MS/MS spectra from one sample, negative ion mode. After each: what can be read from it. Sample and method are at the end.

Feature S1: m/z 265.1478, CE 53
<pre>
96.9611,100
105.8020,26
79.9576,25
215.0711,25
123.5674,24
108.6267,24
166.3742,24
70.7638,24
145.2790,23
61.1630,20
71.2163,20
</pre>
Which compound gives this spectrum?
C12H25O4S-; most likely C12H26O4S as [M-H]-. No structure assigned. Much of the strong signal is not assigned to this ion. RT = 31.2 min

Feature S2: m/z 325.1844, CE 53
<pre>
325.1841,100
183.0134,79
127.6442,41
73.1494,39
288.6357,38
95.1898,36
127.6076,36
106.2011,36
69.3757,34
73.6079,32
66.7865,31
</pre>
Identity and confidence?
Composition C18H29O3S-; not identified further. A better scan would help confirm this. Much of the strong signal is not assigned to this ion. RT = 31.3 min

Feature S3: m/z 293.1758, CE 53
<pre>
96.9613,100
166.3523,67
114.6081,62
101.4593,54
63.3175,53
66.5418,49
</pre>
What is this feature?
Tentative composition C17H25O4-. A better scan would help confirm this. Much of the strong signal is not assigned to this ion. RT = 31.3 min

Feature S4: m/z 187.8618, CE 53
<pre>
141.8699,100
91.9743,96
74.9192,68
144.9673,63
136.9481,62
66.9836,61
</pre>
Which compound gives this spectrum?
Likely inorganic or metal-containing ion. Confidence 0.65. RT = 31.5 min

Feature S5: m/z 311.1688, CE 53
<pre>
183.0133,100 <C8H7O3S->
311.1690,90 <C17H27O3S- (precursor)>
119.0513,59 <C8H7O->
184.8009,43
64.0865,36
86.0325,34
</pre>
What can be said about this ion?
[M-H]- of C17H28O3S; probably C11-LAS, CCCCCCC(CCCC)c1ccc(S(=O)(=O)O)cc1 or a near isomer. Class: Benzene and substituted derivatives. A better scan would help confirm this. Confidence 0.79. RT = 31.5 min.
Possible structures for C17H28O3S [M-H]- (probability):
0.09 4-undecan-3-ylbenzenesulfonic acid, CCCCCCCCC(CC)c1ccc(S(=O)(=O)O)cc1
0.06 C11-LAS, CCCCCCC(CCCC)c1ccc(S(=O)(=O)O)cc1
0.04 4-undecan-6-ylbenzenesulfonic acid, CCCCCC(CCCCC)c1ccc(S(=O)(=O)O)cc1
0.03 4-undecan-2-ylbenzenesulfonic acid, CCCCCCCCCC(C)c1ccc(S(=O)(=O)O)cc1
0.78 something else

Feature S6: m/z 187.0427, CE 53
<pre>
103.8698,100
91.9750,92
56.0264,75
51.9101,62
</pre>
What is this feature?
Tentative composition C8H11O3S-. A better scan would help confirm this. Much of the strong signal is not assigned to this ion. The spectrum may be mixed. RT = 31.5 min

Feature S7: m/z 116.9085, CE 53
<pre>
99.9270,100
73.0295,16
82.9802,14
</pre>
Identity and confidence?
Likely inorganic or metal-containing ion. Confidence 0.80. The spectrum may be mixed. RT = 31.6 min

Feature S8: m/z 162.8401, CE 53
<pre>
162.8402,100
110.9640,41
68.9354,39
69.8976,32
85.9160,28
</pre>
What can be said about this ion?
Likely inorganic or metal-containing ion. Confidence 0.65. RT = 31.6 min

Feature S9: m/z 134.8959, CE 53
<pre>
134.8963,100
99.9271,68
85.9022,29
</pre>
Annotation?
Likely inorganic or metal-containing ion. A better scan would help confirm this. Confidence 0.78. The spectrum may be mixed. RT = 31.6 min

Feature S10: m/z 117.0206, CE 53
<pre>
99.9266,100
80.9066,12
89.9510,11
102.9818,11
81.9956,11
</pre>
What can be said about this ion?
Likely inorganic or metal-containing ion. Confidence 0.65. The spectrum may be mixed. RT = 31.6 min

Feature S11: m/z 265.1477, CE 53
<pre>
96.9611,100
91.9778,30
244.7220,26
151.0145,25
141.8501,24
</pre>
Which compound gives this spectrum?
C12H25O4S-; most likely C12H26O4S as [M-H]-. No structure assigned. Much of the strong signal is not assigned to this ion. RT = 31.6 min

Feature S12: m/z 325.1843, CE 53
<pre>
183.0124,100 <C8H7O3S->
325.1850,93 <C18H29O3S- (precursor)>
119.0516,80 <C8H7O->
91.9740,42
79.9579,32
214.2057,32
68.0149,28
59.0014,28
</pre>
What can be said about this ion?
C18H29O3S-; most likely C18H30O3S as [M-H]-. No structure assigned. A better scan would help confirm this. Confidence 0.72. RT = 31.7 min.
Possible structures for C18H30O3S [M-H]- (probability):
0.06 4-dodecan-3-ylbenzenesulfonic acid, CCCCCCCCCC(CC)c1ccc(S(=O)(=O)O)cc1
0.03 4-dodecan-5-ylbenzenesulfonic acid, CCCCCCCC(CCCC)c1ccc(S(=O)(=O)O)cc1
0.03 4-dodecan-2-ylbenzenesulfonic acid, CCCCCCCCCCC(C)c1ccc(S(=O)(=O)O)cc1
0.03 4-dodecan-4-ylbenzenesulfonic acid, CCCCCCCCC(CCC)c1ccc(S(=O)(=O)O)cc1
0.03 4-dodecan-6-ylbenzenesulfonic acid, CCCCCCC(CCCCC)c1ccc(S(=O)(=O)O)cc1
0.82 something else

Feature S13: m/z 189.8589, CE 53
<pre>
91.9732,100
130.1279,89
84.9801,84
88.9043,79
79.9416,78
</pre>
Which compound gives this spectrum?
Likely inorganic or metal-containing ion. Confidence 0.65. RT = 31.8 min

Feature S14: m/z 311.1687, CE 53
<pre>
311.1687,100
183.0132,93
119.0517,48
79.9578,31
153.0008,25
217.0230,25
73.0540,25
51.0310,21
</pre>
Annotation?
Tentative composition C17H27O3S-. A better scan would help confirm this. RT = 31.9 min

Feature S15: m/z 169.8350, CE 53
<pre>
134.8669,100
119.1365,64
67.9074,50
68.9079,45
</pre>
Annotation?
Likely inorganic or metal-containing ion. Confidence 0.65. RT = 32.0 min

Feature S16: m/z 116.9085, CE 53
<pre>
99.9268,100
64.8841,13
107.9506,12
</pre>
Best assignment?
Likely inorganic or metal-containing ion. A better scan would help confirm this. Confidence 0.78. The spectrum may be mixed. RT = 32.0 min

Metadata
Species: Rattus norvegicus
MS platform: Thermo Q Exactive Orbitrap
Preparation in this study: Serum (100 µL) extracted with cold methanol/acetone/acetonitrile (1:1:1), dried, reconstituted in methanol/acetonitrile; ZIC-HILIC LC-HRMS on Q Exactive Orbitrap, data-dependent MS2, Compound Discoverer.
Time: 3 weeks treatment
Material: serum
Health: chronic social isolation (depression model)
Dose: 15 mg/kg/day
Treatment: fluoxetine
Dataset: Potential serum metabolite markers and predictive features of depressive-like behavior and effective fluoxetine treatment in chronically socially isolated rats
